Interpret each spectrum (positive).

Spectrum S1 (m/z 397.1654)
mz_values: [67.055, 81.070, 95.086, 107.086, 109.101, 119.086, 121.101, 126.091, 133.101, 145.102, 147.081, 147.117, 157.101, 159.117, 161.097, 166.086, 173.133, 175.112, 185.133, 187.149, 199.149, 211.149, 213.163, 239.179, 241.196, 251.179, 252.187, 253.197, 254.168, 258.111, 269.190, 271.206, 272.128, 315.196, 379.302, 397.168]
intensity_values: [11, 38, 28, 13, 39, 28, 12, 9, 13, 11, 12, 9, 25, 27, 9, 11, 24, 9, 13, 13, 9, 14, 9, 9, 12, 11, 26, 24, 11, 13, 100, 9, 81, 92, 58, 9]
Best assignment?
The ion is C23H25O6+. A better scan would help confirm this. Elutes at 3.9 min.

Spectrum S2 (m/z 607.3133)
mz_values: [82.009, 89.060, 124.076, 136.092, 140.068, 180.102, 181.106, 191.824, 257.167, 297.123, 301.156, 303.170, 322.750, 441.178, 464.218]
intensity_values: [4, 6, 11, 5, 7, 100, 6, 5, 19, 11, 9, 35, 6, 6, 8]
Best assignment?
Likely formula C33H42N4O7 ([M+H]+, ion C33H43N4O7+). Estimated probability 0.70. Elutes at 3.9 min.
Assigned peaks: 464.218 = C26H30N3O5+; 441.178 = C22H25N4O6+; 303.170 = C17H23N2O3+; 301.156 = C17H21N2O3+; 297.123 = C17H17N2O3+; 180.102 = C10H14NO2+; 124.076 = C7H10NO+

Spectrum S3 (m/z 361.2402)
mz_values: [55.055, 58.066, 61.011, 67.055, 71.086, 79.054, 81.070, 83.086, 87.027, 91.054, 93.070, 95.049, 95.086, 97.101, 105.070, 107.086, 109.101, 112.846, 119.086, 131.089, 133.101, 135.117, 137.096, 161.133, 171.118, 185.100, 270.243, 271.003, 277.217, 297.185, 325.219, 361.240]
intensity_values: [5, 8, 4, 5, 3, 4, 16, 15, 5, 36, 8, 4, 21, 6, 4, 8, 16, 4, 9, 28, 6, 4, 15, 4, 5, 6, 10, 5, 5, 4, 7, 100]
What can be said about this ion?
Losses from the precursor: 2 H2O to 325.219. By mass alone: 171.118 C13H15+, 161.133 C12H17+, 135.117 C10H15+, 133.101 C10H13+, 119.086 C9H11+, 109.101 C8H13+, 107.086 C8H11+, 105.070 C8H9+, 97.101 C7H13+, 95.086 C7H11+, 93.070 C7H9+, 91.054 C7H7+, 83.086 C6H11+, 81.070 C6H9+, 79.054 C6H7+, 71.086 C5H11+, 67.055 C5H7+, 58.066 C3H8N+, 55.055 C4H7+. Often a marker: 91.054 (benzyl or tropylium); isomers are possible. No confident formula. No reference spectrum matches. Elutes at 3.9 min.

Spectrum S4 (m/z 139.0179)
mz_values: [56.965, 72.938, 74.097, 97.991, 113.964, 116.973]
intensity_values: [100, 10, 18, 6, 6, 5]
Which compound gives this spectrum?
Likely inorganic or metal-containing ion. Estimated probability 0.80. Elutes at 3.9 min.

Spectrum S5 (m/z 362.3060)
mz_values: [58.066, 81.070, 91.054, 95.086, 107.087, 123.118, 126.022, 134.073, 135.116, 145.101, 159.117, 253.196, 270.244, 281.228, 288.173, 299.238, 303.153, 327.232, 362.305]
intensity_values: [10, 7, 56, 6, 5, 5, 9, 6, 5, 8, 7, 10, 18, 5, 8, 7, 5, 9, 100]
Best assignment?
[M]+ of C23H40NO2; probably C[N+](C)(CCCCCCCCCCCCCC(=O)O)Cc1ccccc1 or a near isomer. Estimated probability 0.71. Elutes at 4.0 min.
Chance of each structure for C23H40NO2 [M]+: C[N+](C)(CCCCCCCCCCCCCC(=O)O)Cc1ccccc1 (0.71); other (0.29)
Assigned peaks: 362.305 = precursor; 299.238 = C21H31O+ loss of C2H9NO; 281.228 = C21H29+ loss of C2H11NO2; 270.244 = C16H32NO2+ loss of C7H8; 159.117 = C12H15+; 145.101 = C11H13+; 135.116 = C10H15+; 134.073 = C9H10O+•; 123.118 = C9H15+; 107.087 = C8H11+; 95.086 = C7H11+; 91.054 = C7H7+; 81.070 = C6H9+; 58.066 = C3H8N+

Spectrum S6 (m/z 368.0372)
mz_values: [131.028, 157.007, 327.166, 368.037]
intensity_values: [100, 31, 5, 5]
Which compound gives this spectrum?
Likely 5'-hydroxymethyl-5'-desmethylmeloxicam, CN1C(C(=O)Nc2ncc(CO)s2)=C(O)c2ccccc2S1(=O)=O (C14H13N3O5S2, [M+H]+). Estimated probability 0.70. Elutes at 4.0 min.
Chance of each structure for C14H13N3O5S2 [M+H]+: 5'-hydroxymethyl-5'-desmethylmeloxicam, CN1C(C(=O)Nc2ncc(CO)s2)=C(O)c2ccccc2S1(=O)=O (0.70); Cc1cnc(N(O)C(=O)C2=C(O)c3ccccc3S(=O)(=O)N2C)s1 (0.04); other (0.26)
Assigned peaks: 368.037 = precursor; 157.007 = C5H5N2O2S+ (*C(=O)Nc1ncc(CO)s1); 131.028 = C4H7N2OS+ (*Nc1ncc(CO)s1)

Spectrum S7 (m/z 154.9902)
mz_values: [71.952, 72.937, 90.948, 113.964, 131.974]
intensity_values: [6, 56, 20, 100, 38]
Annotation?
Likely inorganic or metal-containing ion. Estimated probability 0.80. Elutes at 4.0 min.

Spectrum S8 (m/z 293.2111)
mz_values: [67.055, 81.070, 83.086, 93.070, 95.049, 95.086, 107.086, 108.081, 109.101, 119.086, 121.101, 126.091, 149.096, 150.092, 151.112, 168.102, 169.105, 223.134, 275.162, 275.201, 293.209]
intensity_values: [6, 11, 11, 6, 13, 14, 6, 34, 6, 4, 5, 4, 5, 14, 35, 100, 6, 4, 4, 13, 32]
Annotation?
The ion is C18H29O3+. Elutes at 4.0 min.

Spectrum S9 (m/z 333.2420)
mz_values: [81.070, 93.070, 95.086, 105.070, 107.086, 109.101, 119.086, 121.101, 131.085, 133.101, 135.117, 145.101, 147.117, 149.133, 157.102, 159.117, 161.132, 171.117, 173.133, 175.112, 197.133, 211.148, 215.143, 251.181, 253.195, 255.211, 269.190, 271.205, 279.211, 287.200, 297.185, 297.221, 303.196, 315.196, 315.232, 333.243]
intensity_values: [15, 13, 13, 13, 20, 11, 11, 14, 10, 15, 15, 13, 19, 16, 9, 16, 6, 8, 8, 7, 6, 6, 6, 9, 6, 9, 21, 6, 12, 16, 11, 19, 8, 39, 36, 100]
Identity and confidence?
Likely formula C21H32O3 ([M+H]+, ion C21H33O3+). Class: Steroids and steroid derivatives. Estimated probability 0.71. Elutes at 4.0 min.
Chance of each structure for C21H32O3 [M+H]+: Alfaxalone, CC(=O)C1CCC2C3CCC4CC(O)CCC4(C)C3C(=O)CC12C (0.14); 5beta-dihydrodeoxycorticosterone, CC12CCC(=O)CC1CCC1C2CCC2(C)C(C(=O)CO)CCC12 (0.10); CC(O)C1CCC2C3C(=O)C=C4CC(O)CCC4(C)C3CCC12C (0.07); oxymetholone, CC12CC(=CO)C(=O)CC1CCC1C2CCC2(C)C1CCC2(C)O (0.05); other (0.64)
Assigned peaks: 333.243 = precursor; 315.232 = C21H31O2+ loss of H2O; 303.196 = C19H27O3+ loss of C2H6; 297.221 = C21H29O+ loss of 2 H2O; 287.200 = C19H27O2+ loss of C2H6O; 279.211 = C21H27+ loss of 3 H2O; 271.205 = C19H27O+ loss of C2H6O2; 269.190 = C19H25O+ loss of C2H8O2; 255.211 = C19H27+ loss of C2H6O3; 253.195 = C19H25+ loss of C2H8O3; 251.181 = C19H23+ loss of C2H10O3; 215.143 = C15H19O+; 175.112 = C12H15O+; 173.133 = C13H17+; 171.117 = C13H15+; 161.132 = C12H17+; 159.117 = C12H15+; 157.102 = C12H13+; 149.133 = C11H17+; 147.117 = C11H15+; 145.101 = C11H13+; 135.117 = C10H15+; 133.101 = C10H13+; 131.085 = C10H11+; 121.101 = C9H13+; 119.086 = C9H11+; 109.101 = C8H13+; 107.086 = C8H11+; 105.070 = C8H9+; 95.086 = C7H11+; 93.070 = C7H9+; 81.070 = C6H9+

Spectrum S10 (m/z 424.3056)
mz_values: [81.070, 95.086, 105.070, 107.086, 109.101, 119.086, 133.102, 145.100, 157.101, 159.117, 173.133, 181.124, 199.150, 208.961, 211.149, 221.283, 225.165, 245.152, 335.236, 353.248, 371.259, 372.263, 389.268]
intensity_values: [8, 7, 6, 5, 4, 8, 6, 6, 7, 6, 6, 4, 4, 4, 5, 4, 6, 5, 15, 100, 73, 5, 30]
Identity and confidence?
Tentatively 3-Dehydrocholic acid, CC(CCC(=O)O)C1CCC2C3C(O)CC4CC(=O)CCC4(C)C3CC(O)C12C (C24H38O5, [M+NH4]+). Class: Steroids and steroid derivatives. Estimated probability 0.64. Elutes at 4.0 min.
Chance of each structure for C24H38O5 [M+NH4]+: 3-Dehydrocholic acid, CC(CCC(=O)O)C1CCC2C3C(O)CC4CC(=O)CCC4(C)C3CC(O)C12C (0.64); other (0.36)
Assigned peaks: 389.268 = C24H37O4+ loss of H2O + NH3; 371.259 = C24H35O3+ loss of 2 H2O + NH3; 353.248 = C24H33O2+ loss of H9NO3; 335.236 = C24H31O+ loss of H11NO4; 225.165 = C17H21+; 211.149 = C16H19+; 173.133 = C13H17+; 159.117 = C12H15+; 157.101 = C12H13+; 145.100 = C11H13+; 133.102 = C10H13+; 119.086 = C9H11+; 109.101 = C8H13+; 107.086 = C8H11+; 105.070 = C8H9+; 95.086 = C7H11+; 81.070 = C6H9+

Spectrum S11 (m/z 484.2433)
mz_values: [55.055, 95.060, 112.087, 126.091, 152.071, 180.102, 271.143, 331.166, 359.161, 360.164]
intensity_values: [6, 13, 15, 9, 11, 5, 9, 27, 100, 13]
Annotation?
Best ion formula, uncertain: C26H34N3O6+. Estimated probability 0.74. Elutes at 4.1 min.
Assigned peaks: 359.161 = C19H23N2O5+; 331.166 = C18H23N2O4+; 180.102 = C10H14NO2+; 152.071 = C8H10NO2+; 126.091 = C7H12NO+; 112.087 = C5H10N3+; 95.060 = C5H7N2+; 55.055 = C4H7+

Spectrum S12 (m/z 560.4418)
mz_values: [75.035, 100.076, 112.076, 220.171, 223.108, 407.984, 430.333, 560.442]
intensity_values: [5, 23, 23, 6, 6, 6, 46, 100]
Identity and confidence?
Likely formula C33H57N3O4 ([M+H]+, ion C33H58N3O4+). Estimated probability 0.75. Elutes at 4.1 min.
Chance of each structure for C33H57N3O4 [M+H]+: CC(=O)NCCCCNCCCNC(=O)CC=C(C)C1CCC2C3C(O)CC4CC(O)CCC4(C)C3CCC12C (in silico) (0.17); other (0.83)
Assigned peaks: 560.442 = precursor; 430.333 = C27H44NO3+; 223.108 = C11H15N2O3+; 220.171 = C14H22NO+; 112.076 = C6H10NO+; 100.076 = C5H10NO+

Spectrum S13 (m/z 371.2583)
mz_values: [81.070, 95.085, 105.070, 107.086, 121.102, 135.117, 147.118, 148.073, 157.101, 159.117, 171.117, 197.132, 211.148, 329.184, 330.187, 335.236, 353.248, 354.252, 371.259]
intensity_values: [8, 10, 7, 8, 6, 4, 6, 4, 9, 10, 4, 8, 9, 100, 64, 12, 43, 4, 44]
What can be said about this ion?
Likely formula C24H38O5 ([M+H-2H2O]+, ion C24H35O3+). Some main peaks are unassigned, so the spectrum may be mixed. Elutes at 4.1 min.

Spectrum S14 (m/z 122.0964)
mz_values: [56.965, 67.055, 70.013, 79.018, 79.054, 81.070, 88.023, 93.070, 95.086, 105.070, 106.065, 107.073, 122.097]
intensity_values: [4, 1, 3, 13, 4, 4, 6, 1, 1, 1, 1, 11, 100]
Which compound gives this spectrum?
Likely formula C8H11N ([M+H]+, ion C8H12N+). Elutes at 4.1 min.

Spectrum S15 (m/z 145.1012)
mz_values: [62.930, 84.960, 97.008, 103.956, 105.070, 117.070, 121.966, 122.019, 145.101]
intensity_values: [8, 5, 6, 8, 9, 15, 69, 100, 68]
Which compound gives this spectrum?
The ion is C11H13+. A better scan would help confirm this. Some main peaks are unassigned, so the spectrum may be mixed. Elutes at 4.1 min.

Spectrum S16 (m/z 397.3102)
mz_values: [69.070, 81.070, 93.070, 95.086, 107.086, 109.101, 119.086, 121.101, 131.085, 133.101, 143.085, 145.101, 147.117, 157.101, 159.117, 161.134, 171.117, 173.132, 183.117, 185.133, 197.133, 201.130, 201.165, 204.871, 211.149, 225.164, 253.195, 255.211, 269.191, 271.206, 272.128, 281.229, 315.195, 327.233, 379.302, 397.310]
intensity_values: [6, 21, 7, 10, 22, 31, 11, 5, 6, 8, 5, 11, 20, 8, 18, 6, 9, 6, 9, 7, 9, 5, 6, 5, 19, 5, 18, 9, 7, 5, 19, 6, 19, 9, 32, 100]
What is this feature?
The ion is C27H41O2+. Estimated probability 1.00. Elutes at 4.1 min.
Assigned peaks: 397.310 = precursor; 327.233 = C22H31O2+ loss of C5H10; 271.206 = C19H27O+; 269.191 = C19H25O+; 255.211 = C19H27+; 253.195 = C19H25+; 225.164 = C17H21+; 211.149 = C16H19+; 201.165 = C15H21+; 197.133 = C15H17+; 185.133 = C14H17+; 183.117 = C14H15+; 173.132 = C13H17+; 171.117 = C13H15+; 161.134 = C12H17+; 159.117 = C12H15+; 157.101 = C12H13+; 147.117 = C11H15+; 145.101 = C11H13+; 143.085 = C11H11+; 133.101 = C10H13+; 131.085 = C10H11+; 121.101 = C9H13+; 119.086 = C9H11+; 109.101 = C8H13+; 107.086 = C8H11+; 95.086 = C7H11+; 93.070 = C7H9+; 81.070 = C6H9+; 69.070 = C5H9+

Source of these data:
Source: Rattus norvegicus
Mass spectrometer: Q Exactive
Preparation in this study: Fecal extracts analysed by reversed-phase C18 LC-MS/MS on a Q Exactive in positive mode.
Run details: material: feces; treatment: prebiotic diet; setting: normal light-dark cycle
Study: ONR Primary - Rat - fecal
